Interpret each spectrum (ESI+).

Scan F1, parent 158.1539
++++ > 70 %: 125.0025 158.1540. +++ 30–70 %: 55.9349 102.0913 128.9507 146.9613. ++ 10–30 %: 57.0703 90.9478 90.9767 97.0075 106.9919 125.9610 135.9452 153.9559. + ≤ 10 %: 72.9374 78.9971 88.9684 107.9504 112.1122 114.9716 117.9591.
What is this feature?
Ion C9H20NO+, likely [M+H]+ of C9H19NO; structure open. Much of the strong signal is not assigned to this ion. Observed at 4.5 min.

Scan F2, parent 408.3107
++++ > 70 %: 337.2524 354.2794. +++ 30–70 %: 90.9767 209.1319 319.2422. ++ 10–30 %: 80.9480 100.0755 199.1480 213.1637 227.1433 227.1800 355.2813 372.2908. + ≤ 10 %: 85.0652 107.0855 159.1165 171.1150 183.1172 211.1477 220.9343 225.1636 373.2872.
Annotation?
Tentatively CC(CCC(N)=O)C1CCC2C3C(O)CC4CC(O)CCC4(C)C3CC(O)C12C (C24H41NO4, [M+H]+). Class: Steroids and steroid derivatives. Observed at 4.5 min.
Possible structures for C24H41NO4 [M+H]+ (probability): 0.54 CC(CCC(N)=O)C1CCC2C3C(O)CC4CC(O)CCC4(C)C3CC(O)C12C; 0.03 CC(CCC(=O)O)C1CCC2C3C(O)CC4CC(N)CCC4(C)C3CC(O)C12C; 0.43 not listed
Assigned peaks: 372.2908: C24H38NO2+ (2 H2O lost); 354.2794: C24H36NO+ (3 H2O lost); 337.2524: C24H33O+ (H9NO3 lost); 319.2422: C24H31+ (H11NO4 lost); 213.1637: C16H21+ (C8H21NO4 lost); 211.1477: C16H19+ (C8H23NO4 lost); 209.1319: C16H17+ (C8H25NO4 lost); 199.1480: C15H19+; 183.1172: C14H15+; 159.1165: C12H15+; 107.0855: C8H11+; 100.0755: C5H10NO+; 85.0652: C5H9O+

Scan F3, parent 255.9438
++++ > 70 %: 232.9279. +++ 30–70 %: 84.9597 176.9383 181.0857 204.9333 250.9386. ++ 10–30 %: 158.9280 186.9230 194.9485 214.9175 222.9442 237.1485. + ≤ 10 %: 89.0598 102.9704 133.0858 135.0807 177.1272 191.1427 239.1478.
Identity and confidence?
Reads as inorganic or metal-containing ion. Observed at 4.5 min.
